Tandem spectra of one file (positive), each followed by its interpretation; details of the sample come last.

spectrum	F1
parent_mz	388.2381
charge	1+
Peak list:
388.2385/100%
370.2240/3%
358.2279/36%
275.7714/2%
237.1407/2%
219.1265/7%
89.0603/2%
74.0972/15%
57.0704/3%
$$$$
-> Mass differences fit CH2O to 358.2279. By mass alone: 57.0704 C4H9+. tR 8.3 min.

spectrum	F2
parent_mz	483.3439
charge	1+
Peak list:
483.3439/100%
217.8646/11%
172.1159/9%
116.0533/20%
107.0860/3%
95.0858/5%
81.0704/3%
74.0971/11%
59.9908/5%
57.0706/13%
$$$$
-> By mass alone: 107.0860 C8H11+, 95.0858 C7H11+, 81.0704 C6H9+, 74.0971 C4H12N+. tR 8.9 min.

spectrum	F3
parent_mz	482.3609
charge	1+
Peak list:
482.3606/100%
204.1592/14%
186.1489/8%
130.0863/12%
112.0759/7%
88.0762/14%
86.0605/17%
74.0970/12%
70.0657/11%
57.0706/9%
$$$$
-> Tentative composition C24H53NO6P+. The call may need more than this one scan. Confidence 0.53. tR 9.5 min.
Annotated peaks: 482.3606 = precursor; 204.1592 = C10H22NO3+; 186.1489 = C10H20NO2+; 130.0863 = C6H12NO2+; 112.0759 = C6H10NO+; 88.0762 = C4H10NO+; 86.0605 = C4H8NO+; 74.0970 = C4H12N+; 70.0657 = C4H8N+; 57.0706 = C4H9+

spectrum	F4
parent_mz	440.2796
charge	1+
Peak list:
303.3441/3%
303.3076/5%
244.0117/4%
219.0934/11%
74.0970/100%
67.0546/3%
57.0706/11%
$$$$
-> Tentative composition C27H38NO4+. Confidence 0.59. tR 9.4 min.
Annotated peaks: 74.0970 = C4H12N+; 57.0706 = C4H9+

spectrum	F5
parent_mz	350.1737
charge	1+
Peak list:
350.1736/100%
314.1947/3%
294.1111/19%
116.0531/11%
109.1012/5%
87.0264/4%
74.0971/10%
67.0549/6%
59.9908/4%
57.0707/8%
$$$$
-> Mass differences fit C4H8 to 294.1111. By mass alone: 109.1012 C8H13+, 74.0971 C4H12N+. tR 8.1 min.

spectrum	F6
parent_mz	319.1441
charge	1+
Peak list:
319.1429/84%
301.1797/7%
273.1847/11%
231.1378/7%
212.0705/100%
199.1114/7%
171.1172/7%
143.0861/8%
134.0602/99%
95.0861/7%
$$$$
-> By mass alone: 171.1172 C13H15+, 143.0861 C11H11+, 95.0861 C7H11+. tR 8.6 min.

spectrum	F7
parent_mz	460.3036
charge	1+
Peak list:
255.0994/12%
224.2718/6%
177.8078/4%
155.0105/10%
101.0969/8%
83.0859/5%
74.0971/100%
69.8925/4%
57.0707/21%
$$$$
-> By mass alone: 83.0859 C6H11+, 74.0971 C4H12N+. tR 9.2 min.

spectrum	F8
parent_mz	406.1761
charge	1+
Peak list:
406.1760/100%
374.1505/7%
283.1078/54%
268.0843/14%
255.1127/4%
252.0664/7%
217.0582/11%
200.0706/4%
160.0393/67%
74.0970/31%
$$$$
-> Ion C23H24N3O4+, likely [M+H]+ of C23H23N3O4; structure open. Confidence 0.85. tR 7.6 min.
Annotated peaks: 406.1760 = precursor; 374.1505 = C22H20N3O3+ (loss of CH4O); 283.1078 = C16H15N2O3+; 268.0843 = C15H12N2O3+•; 255.1127 = C15H15N2O2+; 252.0664 = C15H10NO3+; 200.0706 = C12H10NO2+; 160.0393 = C9H6NO2+; 74.0970 = C4H12N+

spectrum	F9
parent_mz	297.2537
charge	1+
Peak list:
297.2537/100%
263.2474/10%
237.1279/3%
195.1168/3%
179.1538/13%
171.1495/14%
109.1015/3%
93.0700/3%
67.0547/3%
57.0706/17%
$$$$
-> By mass alone: 171.1495 C9H19N2O+, 109.1015 C8H13+, 93.0700 C7H9+, 67.0547 C5H7+. tR 8.5 min.

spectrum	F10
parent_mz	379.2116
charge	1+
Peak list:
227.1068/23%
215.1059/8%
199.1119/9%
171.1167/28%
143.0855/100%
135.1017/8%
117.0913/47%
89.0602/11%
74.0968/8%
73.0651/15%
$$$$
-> Tentative composition C21H31O6+. Confidence 0.90. tR 8.8 min.
Annotated peaks: 199.1119 = C14H15O+; 171.1167 = C13H15+; 143.0855 = C11H11+; 135.1017 = C6H15O3+; 117.0913 = C6H13O2+; 73.0651 = C4H9O+

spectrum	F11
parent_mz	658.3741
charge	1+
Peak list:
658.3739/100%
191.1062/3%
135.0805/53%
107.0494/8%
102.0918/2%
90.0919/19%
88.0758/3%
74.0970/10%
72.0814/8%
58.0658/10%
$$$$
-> By mass alone: 135.0805 C9H11O+, 107.0494 C7H7O+, 90.0919 C4H12NO+, 74.0970 C4H12N+, 72.0814 C4H10N+. tR 8.0 min.

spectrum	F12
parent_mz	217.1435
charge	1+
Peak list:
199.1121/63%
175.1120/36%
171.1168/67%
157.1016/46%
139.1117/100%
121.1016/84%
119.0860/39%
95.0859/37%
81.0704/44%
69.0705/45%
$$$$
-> Ion C11H21O4+, likely [M+H]+ of C11H20O4; structure open. Confidence 0.74. tR 9.4 min.
Annotated peaks: 139.1117 = C9H15O+ (loss of C2H6O3); 121.1016 = C9H13+ (loss of C2H8O4); 119.0860 = C9H11+ (loss of C2H10O4); 95.0859 = C7H11+; 81.0704 = C6H9+; 69.0705 = C5H9+

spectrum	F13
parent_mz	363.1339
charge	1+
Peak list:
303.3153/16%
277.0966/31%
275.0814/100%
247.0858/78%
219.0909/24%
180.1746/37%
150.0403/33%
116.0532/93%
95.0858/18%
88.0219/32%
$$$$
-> Tentative composition C21H19N2O4+. tR 8.0 min.

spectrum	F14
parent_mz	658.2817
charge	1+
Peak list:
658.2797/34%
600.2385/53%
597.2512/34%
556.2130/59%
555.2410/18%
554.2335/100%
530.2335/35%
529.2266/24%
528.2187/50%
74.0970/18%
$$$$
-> Formula candidates: C41H40NO7+ 0.10. By mass alone: 74.0970 C4H12N+. tR 9.2 min.

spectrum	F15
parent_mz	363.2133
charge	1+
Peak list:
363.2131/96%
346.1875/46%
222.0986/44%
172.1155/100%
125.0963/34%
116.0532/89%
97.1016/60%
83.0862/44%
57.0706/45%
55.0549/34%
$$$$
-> Formula candidates: C17H35N2O2S2+ 0.75. If right, neutral C17H34N2O2S2, [M+H]+. If C17H35N2O2S2+: main product ions: 346.1875 C17H32NO2S2+, 222.0986 C9H20NOS2+, 172.1155 C9H18NS+, 125.0963 C8H13O+, 116.0532 C5H10NS+, 97.1016 C7H13+, 83.0862 C6H11+, 57.0706 C4H9+, 55.0549 C4H7+. Mass differences fit NH3 to 346.1875. tR 8.5 min.

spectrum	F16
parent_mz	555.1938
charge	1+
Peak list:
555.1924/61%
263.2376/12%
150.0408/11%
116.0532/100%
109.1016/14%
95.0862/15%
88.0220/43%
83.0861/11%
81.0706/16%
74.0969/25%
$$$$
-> By mass alone: 109.1016 C8H13+, 95.0862 C7H11+, 83.0861 C6H11+, 74.0969 C4H12N+. tR 8.3 min.

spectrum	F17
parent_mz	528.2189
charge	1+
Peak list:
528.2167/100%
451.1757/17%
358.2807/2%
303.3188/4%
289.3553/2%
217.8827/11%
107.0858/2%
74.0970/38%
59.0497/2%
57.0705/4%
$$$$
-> Formula candidates: C26H35NNaO9+ 0.14. By mass alone: 107.0858 C8H11+, 74.0970 C4H12N+, 59.0497 C3H7O+, 57.0705 C4H9+. tR 9.3 min.

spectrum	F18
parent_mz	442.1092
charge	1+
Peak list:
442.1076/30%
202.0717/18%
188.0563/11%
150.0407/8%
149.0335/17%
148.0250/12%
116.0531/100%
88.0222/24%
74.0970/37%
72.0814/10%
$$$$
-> By mass alone: 74.0970 C4H12N+, 72.0814 C4H10N+. tR 9.1 min.

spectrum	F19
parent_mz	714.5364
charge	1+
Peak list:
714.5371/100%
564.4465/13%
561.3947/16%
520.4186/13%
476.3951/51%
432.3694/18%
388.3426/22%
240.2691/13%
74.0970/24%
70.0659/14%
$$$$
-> Tentative composition C36H76NO12+. Confidence 0.61. tR 7.5 min.
Annotated peaks: 714.5371 = precursor; 476.3951 = C26H54NO6+; 432.3694 = C24H50NO5+; 388.3426 = C22H46NO4+; 240.2691 = C16H34N+; 74.0970 = C4H12N+; 70.0659 = C4H8N+
Candidates for C36H75NO12 [M+H]+, with the chance of each: CCCCCCCCCCCCN(CCOCCOCCOCCOCCOCCO)CCOCCOCCOCCOCCOCCO (in silico): 16%; other: 84%

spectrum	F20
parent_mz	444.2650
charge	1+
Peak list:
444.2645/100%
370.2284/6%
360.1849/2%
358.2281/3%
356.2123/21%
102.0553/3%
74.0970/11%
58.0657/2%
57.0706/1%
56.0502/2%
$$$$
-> Formula candidates: C28H34N3O2+ 0.31. By mass alone: 102.0553 C4H8NO2+, 74.0970 C4H12N+, 58.0657 C3H8N+. tR 7.7 min.

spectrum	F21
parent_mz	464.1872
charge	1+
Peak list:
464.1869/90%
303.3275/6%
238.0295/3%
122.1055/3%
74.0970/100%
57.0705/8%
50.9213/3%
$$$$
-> Formula candidates: C18H30N3O11+ 0.14. By mass alone: 74.0970 C4H12N+. tR 7.8 min.

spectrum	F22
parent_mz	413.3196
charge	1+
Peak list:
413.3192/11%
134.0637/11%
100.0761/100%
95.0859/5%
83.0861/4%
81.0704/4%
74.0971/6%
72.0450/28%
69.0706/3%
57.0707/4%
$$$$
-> By mass alone: 100.0761 C5H10NO+, 74.0971 C4H12N+, 72.0450 C3H6NO+. tR 7.8 min.

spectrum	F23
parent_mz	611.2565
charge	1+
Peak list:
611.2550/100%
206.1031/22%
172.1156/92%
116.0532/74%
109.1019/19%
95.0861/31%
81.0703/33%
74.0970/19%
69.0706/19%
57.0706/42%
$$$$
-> By mass alone: 109.1019 C8H13+, 95.0861 C7H11+, 81.0703 C6H9+, 74.0970 C4H12N+. tR 9.3 min.

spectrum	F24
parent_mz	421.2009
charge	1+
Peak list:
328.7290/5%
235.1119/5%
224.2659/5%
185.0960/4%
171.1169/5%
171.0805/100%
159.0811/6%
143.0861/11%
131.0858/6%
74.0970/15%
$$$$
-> By mass alone: 171.0805 C12H11O+, 143.0861 C11H11+, 131.0858 C10H11+, 74.0970 C4H12N+. tR 8.3 min.

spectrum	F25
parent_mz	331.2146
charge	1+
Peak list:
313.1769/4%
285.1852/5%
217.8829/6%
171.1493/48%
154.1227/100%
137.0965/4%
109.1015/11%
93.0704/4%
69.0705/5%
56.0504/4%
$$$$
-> By mass alone: 171.1493 C9H19N2O+, 154.1227 C9H16NO+, 109.1015 C8H13+. tR 7.8 min.

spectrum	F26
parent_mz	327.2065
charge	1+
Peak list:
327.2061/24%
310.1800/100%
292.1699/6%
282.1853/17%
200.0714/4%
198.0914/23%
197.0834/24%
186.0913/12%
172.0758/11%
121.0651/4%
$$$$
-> Ion C20H27N2O2+, likely [M+H]+ of C20H26N2O2; structure open. tR 7.9 min.

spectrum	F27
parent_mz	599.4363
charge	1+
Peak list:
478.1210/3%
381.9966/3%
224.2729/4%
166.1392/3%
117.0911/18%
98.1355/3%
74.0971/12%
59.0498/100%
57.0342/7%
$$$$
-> Likely PPG (10), CC(O)COC(C)COC(C)COC(C)COC(C)COC(C)COC(C)COC(C)COC(C)COC(C)CO or a close isomer (C30H62O11, [M+H]+). Class: Organooxygen compounds. Confidence 0.85. tR 8.2 min.
Annotated peaks: 117.0911 = C6H13O2+; 59.0498 = C3H7O+; 57.0342 = C3H5O+
Candidates for C30H62O11 [M+H]+, with the chance of each: PPG (10), CC(O)COC(C)COC(C)COC(C)COC(C)COC(C)COC(C)COC(C)COC(C)COC(C)CO: 45%; CC(O)COC(C)COC(C)COC(C)COC(C)COCC(C)OCC(C)OCC(C)OCC(C)OCC(C)O: 11%; other: 44%

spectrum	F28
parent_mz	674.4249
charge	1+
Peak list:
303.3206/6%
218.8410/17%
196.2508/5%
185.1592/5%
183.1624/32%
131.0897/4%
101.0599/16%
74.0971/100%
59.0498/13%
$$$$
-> Formula candidates: C38H60NO9+ 0.11. By mass alone: 101.0599 C5H9O2+, 74.0971 C4H12N+, 59.0498 C3H7O+. tR 8.7 min.

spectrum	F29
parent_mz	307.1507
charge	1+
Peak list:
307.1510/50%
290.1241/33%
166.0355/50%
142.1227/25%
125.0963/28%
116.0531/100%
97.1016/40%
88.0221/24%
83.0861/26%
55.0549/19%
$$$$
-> Formula candidates: C13H27N2O2S2+ 0.80. If right, neutral C13H26N2O2S2, [M+H]+. If C13H27N2O2S2+: main product ions: 290.1241 C13H24NO2S2+, 166.0355 C5H12NOS2+, 142.1227 C8H16NO+, 125.0963 C8H13O+, 116.0531 C5H10NS+, 97.1016 C7H13+, 88.0221 C3H6NS+, 83.0861 C6H11+, 55.0549 C4H7+. Mass differences fit NH3 to 290.1241. tR 8.7 min.

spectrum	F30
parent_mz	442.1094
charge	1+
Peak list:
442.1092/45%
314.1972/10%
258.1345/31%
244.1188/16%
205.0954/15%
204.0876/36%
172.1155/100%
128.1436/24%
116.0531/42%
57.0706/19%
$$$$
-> By mass alone: 128.1436 C8H18N+. tR 8.5 min.

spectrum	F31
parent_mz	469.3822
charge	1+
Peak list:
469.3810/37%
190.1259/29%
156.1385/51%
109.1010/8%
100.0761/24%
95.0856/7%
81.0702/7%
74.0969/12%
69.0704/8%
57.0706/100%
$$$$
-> By mass alone: 156.1385 C9H18NO+, 109.1010 C8H13+, 100.0761 C5H10NO+, 95.0856 C7H11+, 81.0702 C6H9+, 74.0969 C4H12N+, 69.0704 C5H9+. tR 9.1 min.

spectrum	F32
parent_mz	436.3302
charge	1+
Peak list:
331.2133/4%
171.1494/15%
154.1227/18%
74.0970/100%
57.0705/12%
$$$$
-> By mass alone: 171.1494 C9H19N2O+, 154.1227 C9H16NO+, 74.0970 C4H12N+, 57.0705 C4H9+. tR 7.9 min.

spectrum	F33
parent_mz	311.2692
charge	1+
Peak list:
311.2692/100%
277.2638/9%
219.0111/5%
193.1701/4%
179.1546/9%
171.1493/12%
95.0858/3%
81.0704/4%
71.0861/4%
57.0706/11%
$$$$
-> Tentative composition C18H35N2O2+. Confidence 0.79. tR 9.0 min.
Annotated peaks: 311.2692 = precursor; 193.1701 = C12H21N2+; 179.1546 = C11H19N2+; 171.1493 = C9H19N2O+; 95.0858 = C7H11+; 81.0704 = C6H9+; 71.0861 = C5H11+; 57.0706 = C4H9+

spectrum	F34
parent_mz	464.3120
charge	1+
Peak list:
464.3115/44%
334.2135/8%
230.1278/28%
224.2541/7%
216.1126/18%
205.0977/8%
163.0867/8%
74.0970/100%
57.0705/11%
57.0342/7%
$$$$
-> By mass alone: 163.0867 C9H11N2O+, 74.0970 C4H12N+, 57.0705 C4H9+. tR 9.2 min.

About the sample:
Source given for the study: environmental samples
Instrument: Q Exactive HF
Preparation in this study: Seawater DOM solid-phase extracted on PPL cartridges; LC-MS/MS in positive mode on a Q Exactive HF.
Material: seawater dissolved organic matter
Extract: PPL solid-phase extraction
Method: LC-MS/MS positive mode, Q Exactive HF
Setting: incubation experiment E3
Study: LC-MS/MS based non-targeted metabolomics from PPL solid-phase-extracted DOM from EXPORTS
Keywords: DOM, LC-MS/MS
MassIVE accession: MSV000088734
